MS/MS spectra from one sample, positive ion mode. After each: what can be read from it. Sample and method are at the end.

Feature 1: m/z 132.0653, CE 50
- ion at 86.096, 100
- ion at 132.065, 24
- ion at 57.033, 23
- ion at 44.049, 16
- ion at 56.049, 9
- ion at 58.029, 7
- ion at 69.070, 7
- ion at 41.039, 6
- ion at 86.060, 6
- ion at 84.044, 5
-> Composition C5H10NO3+; not identified further. Much of the strong signal is not assigned to this ion. The spectrum may be mixed. RT = 15.0 min

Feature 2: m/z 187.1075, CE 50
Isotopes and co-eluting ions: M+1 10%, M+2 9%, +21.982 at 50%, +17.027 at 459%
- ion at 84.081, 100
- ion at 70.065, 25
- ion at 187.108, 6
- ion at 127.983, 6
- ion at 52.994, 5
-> Ion C8H15N2O3+, likely [M+H]+ of C8H14N2O3; structure open. (p = 0.87). RT = 15.0 min.
Assigned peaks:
70.065 C4H8N+
84.081 C5H10N+
187.108 C8H15N2O3+ precursor
Structure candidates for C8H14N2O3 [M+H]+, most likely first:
0.10 CC(NC1CC1)C(=O)NCC(=O)O (in silico)
0.90 none of these

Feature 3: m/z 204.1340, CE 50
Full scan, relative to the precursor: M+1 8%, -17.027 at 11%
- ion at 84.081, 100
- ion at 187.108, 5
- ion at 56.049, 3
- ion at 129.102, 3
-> Tentatively lysylglycine, NCCCCC(N)C(=O)NCC(=O)O or a related isomer (C8H17N3O3, [M+H]+). (p = 0.67). RT = 15.1 min.
Assigned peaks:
84.081 C5H10N+
187.108 C8H15N2O3+ (NH3 lost)
Structure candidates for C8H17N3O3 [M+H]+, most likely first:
0.67 lysylglycine, NCCCCC(N)C(=O)NCC(=O)O
0.33 none of these

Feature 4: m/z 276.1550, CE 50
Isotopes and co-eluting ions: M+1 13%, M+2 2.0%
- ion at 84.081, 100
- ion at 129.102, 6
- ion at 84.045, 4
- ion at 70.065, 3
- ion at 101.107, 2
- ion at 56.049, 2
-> Tentatively lysylglutamic acid, NCCCCC(N)C(=O)NC(CCC(=O)O)C(=O)O or a related isomer (C11H21N3O5, [M+H]+). (p = 0.54). RT = 15.0 min.
Assigned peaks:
84.045 C4H6NO+
84.081 C5H10N+
129.102 C6H13N2O+
Structure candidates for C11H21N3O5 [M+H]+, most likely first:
0.54 lysylglutamic acid, NCCCCC(N)C(=O)NC(CCC(=O)O)C(=O)O
0.03 gamma-Glutamyllysine, NCCCCC(NC(=O)CCC(N)C(=O)O)C(=O)O
0.43 none of these

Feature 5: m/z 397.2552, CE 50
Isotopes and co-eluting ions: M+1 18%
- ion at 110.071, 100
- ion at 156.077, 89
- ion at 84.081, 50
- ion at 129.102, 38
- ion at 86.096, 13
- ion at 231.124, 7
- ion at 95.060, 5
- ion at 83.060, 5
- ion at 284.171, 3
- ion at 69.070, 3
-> Tentatively CC(C)CC(NC(=O)C(Cc1cnc[nH]1)NC(=O)C(N)CCCCN)C(=O)O or a related isomer (C18H32N6O4, [M+H]+). Likely class: Polypeptides. (p = 0.53). RT = 15.0 min.
Assigned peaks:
83.060 C4H7N2+
84.081 C5H10N+
86.096 C5H12N+
95.060 C5H7N2+
110.071 C5H8N3+
129.102 C6H13N2O+
156.077 C6H10N3O2+

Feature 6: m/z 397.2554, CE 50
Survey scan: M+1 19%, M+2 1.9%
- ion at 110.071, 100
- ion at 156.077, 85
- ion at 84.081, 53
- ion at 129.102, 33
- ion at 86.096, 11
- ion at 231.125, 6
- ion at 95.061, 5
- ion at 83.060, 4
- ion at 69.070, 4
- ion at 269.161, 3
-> Tentatively CC(C)CC(NC(=O)C(Cc1cnc[nH]1)NC(=O)C(N)CCCCN)C(=O)O or a related isomer (C18H32N6O4, [M+H]+). Likely class: Polypeptides. (p = 0.53). RT = 15.1 min.
Assigned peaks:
84.081 C5H10N+
86.096 C5H12N+
95.061 C5H7N2+
110.071 C5H8N3+
129.102 C6H13N2O+
156.077 C6H10N3O2+

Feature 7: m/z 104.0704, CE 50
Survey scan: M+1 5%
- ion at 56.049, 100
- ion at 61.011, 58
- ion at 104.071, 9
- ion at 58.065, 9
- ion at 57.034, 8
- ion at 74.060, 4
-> Ion C4H10NO2+, likely [M+H]+ of C4H9NO2; structure open. (p = 0.86). RT = 15.1 min.
Assigned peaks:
56.049 C3H6N+ (CH4O2 lost)
57.034 C3H5O+ (CH5NO lost)
58.065 C3H8N+ (CH2O2 lost)
74.060 C3H8NO+ (CH2O lost)
104.071 C4H10NO2+ precursor
Structure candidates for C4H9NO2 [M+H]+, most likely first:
0.11 (3-aminooxetan-3-yl)methanol, NC1(CO)COC1
0.89 none of these

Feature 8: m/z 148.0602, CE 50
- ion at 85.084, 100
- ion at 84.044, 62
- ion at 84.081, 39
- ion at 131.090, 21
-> Composition C5H10NO4+; not identified further. Possibly formed in the source. Much of the strong signal is not assigned to this ion. The spectrum may be mixed. RT = 15.0 min

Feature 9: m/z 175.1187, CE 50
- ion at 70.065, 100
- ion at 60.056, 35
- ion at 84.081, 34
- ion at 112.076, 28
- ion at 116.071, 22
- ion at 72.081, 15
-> Likely Arginine, NC(N)=NCCCC(N)C(=O)O (C6H14N4O2, [M+H]+). (p = 0.79) The spectrum may be mixed. RT = 15.0 min.
Assigned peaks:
70.065 C4H8N+
72.081 C4H10N+
84.081 C5H10N+ (CH5N3O2 lost)
116.071 C5H10NO2+ (piece *CCCC(N)C(=O)O)
Structure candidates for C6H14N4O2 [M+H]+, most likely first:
0.79 Arginine, NC(N)=NCCCC(N)C(=O)O
0.21 none of these

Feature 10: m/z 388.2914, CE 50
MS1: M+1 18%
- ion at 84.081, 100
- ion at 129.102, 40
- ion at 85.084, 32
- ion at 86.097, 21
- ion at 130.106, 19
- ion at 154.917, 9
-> Ion C18H38N5O4+, likely [M+H]+ of C18H37N5O4; structure open. (p = 0.75). RT = 15.1 min.
Assigned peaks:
84.081 C5H10N+
86.097 C5H12N+
129.102 C6H13N2O+
Structure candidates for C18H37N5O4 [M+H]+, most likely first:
0.06 Lys-Lys-Leu, CC(C)CC(NC(=O)C(CCCCN)NC(=O)C(N)CCCCN)C(=O)O
0.04 lysylleucyllysine, CC(C)CC(NC(=O)C(N)CCCCN)C(=O)NC(CCCCN)C(=O)O
0.03 lysylisoleucyllysine, CCC(C)C(NC(=O)C(N)CCCCN)C(=O)NC(CCCCN)C(=O)O
0.87 none of these

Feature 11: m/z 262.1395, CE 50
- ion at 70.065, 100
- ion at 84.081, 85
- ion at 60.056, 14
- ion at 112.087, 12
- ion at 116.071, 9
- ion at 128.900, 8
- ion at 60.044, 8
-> Tentatively Alpha-Aspartyl-lysine, NCCCCC(NC(=O)C(N)CC(=O)O)C(=O)O or a related isomer (C10H19N3O5, [M+H]+). (p = 0.68) The spectrum may be mixed. RT = 15.0 min.
Assigned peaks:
60.044 C2H6NO+
70.065 C4H8N+
84.081 C5H10N+
112.087 C5H10N3+
116.071 C5H10NO2+

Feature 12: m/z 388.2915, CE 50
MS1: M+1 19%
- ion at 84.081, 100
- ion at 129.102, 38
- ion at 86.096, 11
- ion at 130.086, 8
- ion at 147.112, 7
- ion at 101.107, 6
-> Ion C18H38N5O4+, likely [M+H]+ of C18H37N5O4; structure open. (p = 0.99). RT = 15.0 min.
Assigned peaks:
84.081 C5H10N+
86.096 C5H12N+
101.107 C5H13N2+
129.102 C6H13N2O+
130.086 C6H12NO2+
147.112 C6H15N2O2+
Structure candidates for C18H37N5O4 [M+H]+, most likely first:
0.13 lysylleucyllysine, CC(C)CC(NC(=O)C(N)CCCCN)C(=O)NC(CCCCN)C(=O)O
0.04 leucyllysyllysine, CC(C)CC(N)C(=O)NC(CCCCN)C(=O)NC(CCCCN)C(=O)O
0.04 lysylisoleucyllysine, CCC(C)C(NC(=O)C(N)CCCCN)C(=O)NC(CCCCN)C(=O)O
0.79 none of these

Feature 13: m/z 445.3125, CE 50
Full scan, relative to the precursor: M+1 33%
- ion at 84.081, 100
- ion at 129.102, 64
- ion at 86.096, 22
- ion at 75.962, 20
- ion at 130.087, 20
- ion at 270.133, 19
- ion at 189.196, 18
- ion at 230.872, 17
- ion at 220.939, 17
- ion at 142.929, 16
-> Tentative composition C20H41N6O5+. (p = 0.54). RT = 15.0 min.
Assigned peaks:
84.081 C5H10N+
86.096 C5H12N+
129.102 C6H13N2O+
130.087 C6H12NO2+
189.196 C10H25N2O+
270.133 C13H20NO5+

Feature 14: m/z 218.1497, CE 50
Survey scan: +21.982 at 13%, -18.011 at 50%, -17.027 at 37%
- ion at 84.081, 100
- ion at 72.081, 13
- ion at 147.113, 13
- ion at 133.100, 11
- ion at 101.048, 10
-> Tentative composition C9H20N3O3+. (p = 0.56). RT = 15.1 min.
Assigned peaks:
72.081 C4H10N+
84.081 C5H10N+
147.113 C6H15N2O2+ (C3H5NO lost)

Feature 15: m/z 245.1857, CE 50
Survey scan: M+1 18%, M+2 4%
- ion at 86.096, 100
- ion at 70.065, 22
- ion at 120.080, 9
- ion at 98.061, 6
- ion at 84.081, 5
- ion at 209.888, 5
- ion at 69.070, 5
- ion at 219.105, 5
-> Tentatively H-Leu-Ile-OH, CCC(C)C(NC(=O)C(N)CC(C)C)C(=O)O or a related isomer (C12H24N2O3, [M+H]+). (p = 0.56). RT = 15.1 min.
Assigned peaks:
69.070 C5H9+
70.065 C4H8N+
84.081 C5H10N+
86.096 C5H12N+
98.061 C5H8NO+
120.080 C8H10N+

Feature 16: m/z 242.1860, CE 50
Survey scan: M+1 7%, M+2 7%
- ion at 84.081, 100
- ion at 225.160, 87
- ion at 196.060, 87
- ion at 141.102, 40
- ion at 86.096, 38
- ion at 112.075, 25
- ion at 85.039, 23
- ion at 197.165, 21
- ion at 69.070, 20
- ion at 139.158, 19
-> Ion C12H24N3O2+, likely [M+H]+ of C12H23N3O2; structure open. (p = 0.71). RT = 15.0 min.
Assigned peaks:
69.070 C5H9+
84.081 C5H10N+
85.039 C3H5N2O+
86.096 C5H12N+
112.075 C6H10NO+
141.102 C7H13N2O+
197.165 C11H21N2O+ (CH3NO lost)
225.160 C12H21N2O2+ (NH3 lost)
Structure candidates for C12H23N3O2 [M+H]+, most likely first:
0.34 3-(4-aminobutyl)-6-(2-methylpropyl)piperazine-2,5-dione, CC(C)CC1NC(=O)C(CCCCN)NC1=O
0.12 3-(4-aminobutyl)-6-[(2S)-butan-2-yl]piperazine-2,5-dione, CCC(C)C1NC(=O)C(CCCCN)NC1=O (in silico)
0.54 none of these

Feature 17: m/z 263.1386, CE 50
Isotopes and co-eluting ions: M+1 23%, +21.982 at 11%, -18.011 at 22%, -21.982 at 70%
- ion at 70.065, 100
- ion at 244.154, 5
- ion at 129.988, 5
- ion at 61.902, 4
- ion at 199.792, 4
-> Ion C14H19N2O3+, likely [M+H]+ of C14H18N2O3; structure open. (p = 0.72). RT = 15.1 min.
Assigned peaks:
70.065 C4H8N+
Structure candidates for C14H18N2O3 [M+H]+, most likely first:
0.19 Prolylyphenylalanine, O=C(O)C(Cc1ccccc1)NC(=O)C1CCCN1
0.81 none of these

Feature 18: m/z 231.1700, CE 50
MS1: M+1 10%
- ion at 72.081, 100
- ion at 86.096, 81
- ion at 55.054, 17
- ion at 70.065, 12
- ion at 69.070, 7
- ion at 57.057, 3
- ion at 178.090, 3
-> Likely Valylleucine, CC(C)CC(NC(=O)C(N)C(C)C)C(=O)O or a close isomer (C11H22N2O3, [M+H]+). (p = 0.83). RT = 15.0 min.
Assigned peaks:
55.054 C4H7+
69.070 C5H9+
70.065 C4H8N+
72.081 C4H10N+
86.096 C5H12N+
Structure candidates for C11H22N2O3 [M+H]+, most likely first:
0.29 Valylleucine, CC(C)CC(NC(=O)C(N)C(C)C)C(=O)O
0.04 ValylIsoleucine, CCC(C)C(NC(=O)C(N)C(C)C)C(=O)O
0.67 none of these

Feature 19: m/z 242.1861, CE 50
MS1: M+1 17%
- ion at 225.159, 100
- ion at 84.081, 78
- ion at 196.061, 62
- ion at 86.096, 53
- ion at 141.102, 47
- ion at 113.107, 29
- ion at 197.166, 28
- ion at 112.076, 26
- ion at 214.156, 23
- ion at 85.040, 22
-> Ion C12H24N3O2+, likely [M+H]+ of C12H23N3O2; structure open. (p = 0.72). RT = 15.1 min.
Assigned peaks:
84.081 C5H10N+
85.040 C3H5N2O+
86.096 C5H12N+
112.076 C6H10NO+
113.107 C6H13N2+
141.102 C7H13N2O+
225.159 C12H21N2O2+ (NH3 lost)
Structure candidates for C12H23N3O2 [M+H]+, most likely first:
0.34 3-(4-aminobutyl)-6-(2-methylpropyl)piperazine-2,5-dione, CC(C)CC1NC(=O)C(CCCCN)NC1=O
0.12 3-(4-aminobutyl)-6-[(2S)-butan-2-yl]piperazine-2,5-dione, CCC(C)C1NC(=O)C(CCCCN)NC1=O (in silico)
0.54 none of these

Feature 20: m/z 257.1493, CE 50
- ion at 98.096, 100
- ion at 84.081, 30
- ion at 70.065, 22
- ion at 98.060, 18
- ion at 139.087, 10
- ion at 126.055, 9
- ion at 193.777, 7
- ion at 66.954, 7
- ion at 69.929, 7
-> Ion C12H21N2O4+, likely [M+H]+ of C12H20N2O4; structure open. Likely class: Carboxylic acids and derivatives. (p = 0.74) The spectrum may be mixed. RT = 15.0 min.
Assigned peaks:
70.065 C4H8N+
84.081 C5H10N+
98.060 C5H8NO+
98.096 C6H12N+
126.055 C6H8NO2+
139.087 C7H11N2O+
Structure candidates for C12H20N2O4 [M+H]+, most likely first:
0.10 CCC(C)C(NC(=O)CN1CCCC1=O)C(=O)O
0.06 CC(C)CC(NC(=O)C1CCCN1C=O)C(=O)O (in silico)
0.05 CCC(C)C(NC(=O)C1CCCN1C=O)C(=O)O (in silico)
0.03 CC(C)CC(NC(=O)CN1CCCC1=O)C(=O)O
0.76 none of these

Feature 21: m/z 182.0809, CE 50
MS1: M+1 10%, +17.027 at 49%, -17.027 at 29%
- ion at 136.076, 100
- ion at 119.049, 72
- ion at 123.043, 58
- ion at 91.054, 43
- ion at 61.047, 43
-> Tentatively Tyrosine, NC(Cc1ccc(O)cc1)C(=O)O or a related isomer (C9H11NO3, [M+H]+). (p = 0.53). RT = 15.1 min.
Assigned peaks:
91.054 C7H7+ (C2H5NO3 lost)
119.049 C8H7O+ (CH5NO2 lost)
123.043 C7H7O2+ (C2H5NO lost)
136.076 C8H10NO+ (CH2O2 lost)
Structure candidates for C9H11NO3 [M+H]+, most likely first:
0.37 Tyrosine, NC(Cc1ccc(O)cc1)C(=O)O
0.06 o-Tyrosine, NC(Cc1ccccc1O)C(=O)O
0.05 3-Hydroxyphenylalanine, NC(Cc1cccc(O)c1)C(=O)O
0.52 none of these

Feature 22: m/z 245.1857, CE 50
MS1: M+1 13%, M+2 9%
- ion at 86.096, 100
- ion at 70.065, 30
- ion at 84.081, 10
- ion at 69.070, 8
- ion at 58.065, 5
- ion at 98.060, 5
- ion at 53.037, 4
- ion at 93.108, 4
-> Tentatively H-Leu-Ile-OH, CCC(C)C(NC(=O)C(N)CC(C)C)C(=O)O or a related isomer (C12H24N2O3, [M+H]+). (p = 0.57). RT = 15.0 min.
Assigned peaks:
58.065 C3H8N+
69.070 C5H9+
70.065 C4H8N+
84.081 C5H10N+
86.096 C5H12N+
98.060 C5H8NO+

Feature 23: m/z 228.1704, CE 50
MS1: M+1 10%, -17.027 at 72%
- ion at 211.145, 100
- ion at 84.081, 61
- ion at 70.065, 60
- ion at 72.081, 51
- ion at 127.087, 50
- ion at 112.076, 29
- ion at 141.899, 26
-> Composition C11H22N3O2+; not identified further. (p = 0.97). RT = 15.0 min.
Assigned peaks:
70.065 C4H8N+
72.081 C4H10N+
84.081 C5H10N+
112.076 C6H10NO+
127.087 C6H11N2O+

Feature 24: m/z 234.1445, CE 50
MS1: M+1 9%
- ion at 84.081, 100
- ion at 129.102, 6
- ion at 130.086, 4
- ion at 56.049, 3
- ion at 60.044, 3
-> Likely Seryl-lysine, NCCCCC(NC(=O)C(N)CO)C(=O)O or a close isomer (C9H19N3O4, [M+H]+). (p = 0.77). RT = 15.0 min.
Assigned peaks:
84.081 C5H10N+
129.102 C6H13N2O+
Structure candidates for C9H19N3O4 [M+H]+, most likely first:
0.77 Seryl-lysine, NCCCCC(NC(=O)C(N)CO)C(=O)O
0.23 none of these

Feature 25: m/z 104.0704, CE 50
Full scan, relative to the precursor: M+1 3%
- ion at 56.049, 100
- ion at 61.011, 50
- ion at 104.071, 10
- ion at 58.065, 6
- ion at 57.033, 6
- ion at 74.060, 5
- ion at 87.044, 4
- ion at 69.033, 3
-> Ion C4H10NO2+, likely [M+H]+ of C4H9NO2; structure open. (p = 0.86). RT = 15.0 min.
Assigned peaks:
56.049 C3H6N+ (CH4O2 lost)
57.033 C3H5O+ (CH5NO lost)
58.065 C3H8N+ (CH2O2 lost)
74.060 C3H8NO+ (CH2O lost)
104.071 C4H10NO2+ precursor
Structure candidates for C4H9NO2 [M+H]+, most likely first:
0.11 (3-aminooxetan-3-yl)methanol, NC1(CO)COC1
0.89 none of these

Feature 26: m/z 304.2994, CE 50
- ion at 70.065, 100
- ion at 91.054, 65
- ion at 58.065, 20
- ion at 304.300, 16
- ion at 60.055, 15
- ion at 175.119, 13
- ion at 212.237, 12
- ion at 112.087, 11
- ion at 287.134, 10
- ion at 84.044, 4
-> Tentatively Benzododecinium, CCCCCCCCCCCC[N+](C)(C)Cc1ccccc1 or a related isomer (C21H38N, [M]+). The call may need more than this one scan. (p = 0.50) The spectrum may be mixed. RT = 15.0 min.
Assigned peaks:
58.065 C3H8N+
70.065 C4H8N+
91.054 C7H7+
212.237 C14H30N+ (C7H8 lost)
304.300 C21H38N+ precursor
Structure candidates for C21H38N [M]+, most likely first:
0.50 Benzododecinium, CCCCCCCCCCCC[N+](C)(C)Cc1ccccc1
0.50 none of these

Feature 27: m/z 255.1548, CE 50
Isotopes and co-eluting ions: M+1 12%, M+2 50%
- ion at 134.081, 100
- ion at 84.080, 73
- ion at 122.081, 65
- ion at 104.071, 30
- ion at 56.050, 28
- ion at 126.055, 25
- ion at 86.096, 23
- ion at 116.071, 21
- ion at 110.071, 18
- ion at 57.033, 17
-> Ion C9H23N2O6+, likely [M+H]+ of C9H22N2O6; structure open. (p = 0.87). RT = 15.0 min.
Assigned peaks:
56.050 C3H6N+
57.033 C3H5O+
84.080 C5H10N+
86.096 C5H12N+
104.071 C4H10NO2+
116.071 C5H10NO2+
122.081 C4H12NO3+
126.055 C6H8NO2+
134.081 C5H12NO3+
Structure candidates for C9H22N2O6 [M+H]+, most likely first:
0.14 OCC(CO)(CO)NCNC(CO)(CO)CO (in silico)
0.04 OCC(CO)N(CO)CN(CO)C(CO)CO (in silico)
0.82 none of these

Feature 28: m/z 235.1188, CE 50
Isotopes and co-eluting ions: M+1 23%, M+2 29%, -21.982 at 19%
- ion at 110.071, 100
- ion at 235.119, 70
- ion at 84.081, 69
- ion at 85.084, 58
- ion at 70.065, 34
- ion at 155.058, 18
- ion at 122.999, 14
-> Likely Cyclo(his-pro), O=C1C(Cc2cnc[nH]2)N=C(O)C2CCCN12 (C11H14N4O2, [M+H]+). (p = 0.87). RT = 15.0 min.
Assigned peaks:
70.065 C4H8N+ pyrrolinium (proline/pyrrolidine immonium)
84.081 C5H10N+
110.071 C5H8N3+ histidine immonium
235.119 C11H15N4O2+ precursor
Structure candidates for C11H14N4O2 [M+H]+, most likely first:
0.87 Cyclo(his-pro), O=C1C(Cc2cnc[nH]2)N=C(O)C2CCCN12
0.13 none of these

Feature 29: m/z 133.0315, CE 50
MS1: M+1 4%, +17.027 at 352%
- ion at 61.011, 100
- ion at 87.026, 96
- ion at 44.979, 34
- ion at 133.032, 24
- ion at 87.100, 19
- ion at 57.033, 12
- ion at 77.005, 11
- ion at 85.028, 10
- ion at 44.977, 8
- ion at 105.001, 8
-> Ion C5H9O2S+, likely [M+H]+ of C5H8O2S; structure open. (p = 0.90). RT = 15.0 min.
Assigned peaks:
44.979 CHS+ (C4H8O2 lost)
57.033 C3H5O+ (C2H4OS lost)
61.011 C2H5S+ (C3H4O2 lost)
77.005 C2H5OS+ (C3H4O lost)
85.028 C4H5O2+ (CH4S lost)
87.026 C4H7S+ (CH2O2 lost)
105.001 C3H5O2S+ (C2H4 lost)
133.032 C5H9O2S+ precursor
Structure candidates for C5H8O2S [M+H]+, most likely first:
0.42 3-methylsulfanyloxolan-2-one, CSC1CCOC1=O
0.58 none of these

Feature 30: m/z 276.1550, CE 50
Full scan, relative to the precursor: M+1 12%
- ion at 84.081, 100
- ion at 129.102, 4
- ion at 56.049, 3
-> Tentatively lysylglutamic acid, NCCCCC(N)C(=O)NC(CCC(=O)O)C(=O)O or a related isomer (C11H21N3O5, [M+H]+). (p = 0.54). RT = 15.1 min.
Assigned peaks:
84.081 C5H10N+
129.102 C6H13N2O+
Structure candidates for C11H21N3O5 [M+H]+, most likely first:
0.54 lysylglutamic acid, NCCCCC(N)C(=O)NC(CCC(=O)O)C(=O)O
0.03 gamma-Glutamyllysine, NCCCCC(NC(=O)CCC(N)C(=O)O)C(=O)O
0.43 none of these

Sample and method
Organism or sample type: Escherichia coli
Instrument: Thermo Orbitrap Exploris 240
Sample: strain: clinical isolate; time: 0 h; material: culture supernatant; dose: 4x MIC
Data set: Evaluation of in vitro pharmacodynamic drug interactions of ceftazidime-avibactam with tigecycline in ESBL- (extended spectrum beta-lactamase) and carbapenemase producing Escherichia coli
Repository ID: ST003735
